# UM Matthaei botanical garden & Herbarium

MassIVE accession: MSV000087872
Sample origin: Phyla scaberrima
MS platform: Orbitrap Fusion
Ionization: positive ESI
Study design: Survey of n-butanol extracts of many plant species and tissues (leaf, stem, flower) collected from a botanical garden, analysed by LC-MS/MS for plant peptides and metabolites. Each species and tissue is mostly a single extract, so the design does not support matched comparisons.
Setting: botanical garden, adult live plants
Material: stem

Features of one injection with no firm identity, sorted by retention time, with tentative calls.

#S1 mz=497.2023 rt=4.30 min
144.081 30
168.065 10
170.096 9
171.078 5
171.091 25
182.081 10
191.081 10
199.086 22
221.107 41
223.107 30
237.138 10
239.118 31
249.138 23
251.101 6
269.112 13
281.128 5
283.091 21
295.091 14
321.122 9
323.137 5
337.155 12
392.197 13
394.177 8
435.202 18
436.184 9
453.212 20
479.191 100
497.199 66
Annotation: Mass differences fit H2O to 479.191, CO2 to 453.212. Fragments with one fitting formula: 171.091 C11H11N2+, 168.065 C8H10NO3+, 144.081 C10H10N+. Ranked ion formulas (unconfirmed): C25H29N4O7+, score 0.58; C26H30FN4O3S+, score 0.08. The first would be C25H28N4O7 as [M+H]+. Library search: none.

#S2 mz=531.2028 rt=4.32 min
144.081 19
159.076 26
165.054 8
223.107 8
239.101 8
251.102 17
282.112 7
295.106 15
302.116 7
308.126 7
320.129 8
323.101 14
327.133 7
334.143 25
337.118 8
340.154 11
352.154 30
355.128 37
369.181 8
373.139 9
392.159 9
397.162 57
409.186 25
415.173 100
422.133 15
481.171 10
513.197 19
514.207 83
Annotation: Ion formula probably C22H36NaO13+. This scan alone may not settle the call.

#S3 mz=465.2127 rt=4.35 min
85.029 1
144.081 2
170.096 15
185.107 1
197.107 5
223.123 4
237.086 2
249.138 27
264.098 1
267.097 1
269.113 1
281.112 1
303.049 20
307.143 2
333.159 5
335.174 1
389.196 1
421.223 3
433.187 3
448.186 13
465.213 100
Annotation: Mass differences fit NH3 to 448.186. Ion C25H29N4O5+, likely [M+H]+ of C25H28N4O5; structure open. Estimated probability 0.73.

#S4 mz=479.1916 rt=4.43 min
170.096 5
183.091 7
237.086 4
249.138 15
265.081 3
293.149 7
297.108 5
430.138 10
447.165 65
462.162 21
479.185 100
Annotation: Reads as calcium adduct ion (CaC18H35N2O10+). Estimated probability 0.50.

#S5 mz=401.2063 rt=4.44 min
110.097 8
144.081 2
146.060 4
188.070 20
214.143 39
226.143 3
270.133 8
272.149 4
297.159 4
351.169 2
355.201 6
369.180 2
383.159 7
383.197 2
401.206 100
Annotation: Mass differences fit CH2O2 to 355.201. [M+H]+ of C22H28N2O5; best candidate, uncertain: CCC1CN2C(C(=O)O)Cc3c([nH]c4ccccc34)C2CC1C(CO)C(=O)OC. Estimated probability 0.54.
Chance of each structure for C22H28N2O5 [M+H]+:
  CCC1CN2C(C(=O)O)Cc3c([nH]c4ccccc34)C2CC1C(CO)C(=O)OC, p=0.54
  something else, p=0.46

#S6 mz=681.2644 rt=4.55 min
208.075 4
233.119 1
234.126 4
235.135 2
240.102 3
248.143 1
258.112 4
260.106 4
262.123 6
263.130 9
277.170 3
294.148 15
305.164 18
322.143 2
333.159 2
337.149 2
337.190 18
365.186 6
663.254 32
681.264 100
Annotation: Mass differences fit H2O to 663.254. Ranked ion formulas (unconfirmed): C35H41N2O12+, score 0.66. The first would be C35H40N2O12 as [M+H]+. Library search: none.

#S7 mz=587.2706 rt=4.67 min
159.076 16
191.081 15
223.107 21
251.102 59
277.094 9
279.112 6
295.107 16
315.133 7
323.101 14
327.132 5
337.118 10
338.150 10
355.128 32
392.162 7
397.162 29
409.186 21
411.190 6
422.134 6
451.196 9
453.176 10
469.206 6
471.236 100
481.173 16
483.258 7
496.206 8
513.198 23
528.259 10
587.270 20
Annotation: Fragments with one fitting formula: 159.076 C6H11N2O3+. Ranked ion formulas (unconfirmed): C29H39N4O9+, score 0.12. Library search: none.

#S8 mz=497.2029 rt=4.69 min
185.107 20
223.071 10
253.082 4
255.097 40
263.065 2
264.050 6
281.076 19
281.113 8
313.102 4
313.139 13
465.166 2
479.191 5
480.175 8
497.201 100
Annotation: Mass differences fit NH3 to 480.175. Ion formula probably C25H29N4O7+. Estimated probability 0.51.

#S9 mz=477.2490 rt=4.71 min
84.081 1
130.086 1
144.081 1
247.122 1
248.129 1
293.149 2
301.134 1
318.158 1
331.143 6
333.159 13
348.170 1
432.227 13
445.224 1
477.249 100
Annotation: Mass differences fit CH3NO to 432.227. Ion formula probably C27H33N4O4+. Estimated probability 0.85.

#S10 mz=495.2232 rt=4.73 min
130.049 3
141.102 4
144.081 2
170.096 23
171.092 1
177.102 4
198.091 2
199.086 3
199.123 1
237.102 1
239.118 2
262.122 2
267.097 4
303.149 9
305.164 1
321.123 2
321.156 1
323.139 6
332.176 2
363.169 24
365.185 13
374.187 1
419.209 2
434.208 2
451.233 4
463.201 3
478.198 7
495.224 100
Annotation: Mass differences fit CO2 to 451.233. Ion C26H31N4O6+, likely [M+H]+ of C26H30N4O6; structure open. Estimated probability 0.73.

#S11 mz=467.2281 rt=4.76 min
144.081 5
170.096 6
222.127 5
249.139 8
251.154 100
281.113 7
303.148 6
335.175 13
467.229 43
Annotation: Ion formula probably C25H31N4O5+. Estimated probability 0.51.

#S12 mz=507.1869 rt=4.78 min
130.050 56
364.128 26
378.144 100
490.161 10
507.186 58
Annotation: Ion formula probably C25H31O11+. This scan alone may not settle the call.

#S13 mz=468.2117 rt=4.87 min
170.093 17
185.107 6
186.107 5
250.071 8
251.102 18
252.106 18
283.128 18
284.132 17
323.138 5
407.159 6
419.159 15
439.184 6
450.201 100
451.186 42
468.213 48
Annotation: Mass differences fit NH3 to 451.186, H2O to 450.201. Ion formula probably C25H30N3O6+. Estimated probability 0.81.

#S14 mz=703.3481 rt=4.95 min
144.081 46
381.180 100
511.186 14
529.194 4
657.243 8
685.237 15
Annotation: Ion formula probably C42H47N4O6+. Estimated probability 0.72.

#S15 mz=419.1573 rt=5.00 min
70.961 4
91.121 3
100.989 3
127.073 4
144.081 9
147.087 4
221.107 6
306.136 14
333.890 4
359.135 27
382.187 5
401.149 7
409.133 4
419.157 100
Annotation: Mass differences fit C2H4O2 to 359.135. Ion formula probably C22H24N2NaO5+. Estimated probability 0.69.

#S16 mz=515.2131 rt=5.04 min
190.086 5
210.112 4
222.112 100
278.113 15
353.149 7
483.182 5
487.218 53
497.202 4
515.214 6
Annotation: Mass differences fit CO to 487.218. Ranked ion formulas (unconfirmed): C25H31N4O8+, score 0.45. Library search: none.

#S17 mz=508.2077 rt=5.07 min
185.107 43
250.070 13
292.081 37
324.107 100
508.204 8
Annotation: Ranked ion formulas (unconfirmed): C27H30N3O7+, score 0.25. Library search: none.

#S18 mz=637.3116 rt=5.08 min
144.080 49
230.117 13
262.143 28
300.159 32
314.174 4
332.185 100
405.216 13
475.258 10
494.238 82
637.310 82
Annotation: Mass differences fit C6H10O5 to 475.258. Fragments with one fitting formula: 144.080 C10H10N+. Ranked ion formulas (unconfirmed): C35H45N2O9+, score 0.30. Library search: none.

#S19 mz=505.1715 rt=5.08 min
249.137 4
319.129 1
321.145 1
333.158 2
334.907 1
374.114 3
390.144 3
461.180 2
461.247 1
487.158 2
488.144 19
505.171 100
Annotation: Mass differences fit NH3 to 488.144. Ranked ion formulas (unconfirmed): C24H27F2N4O4S+, score 0.33; C22H29F3N2O6P+, score 0.17. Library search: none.
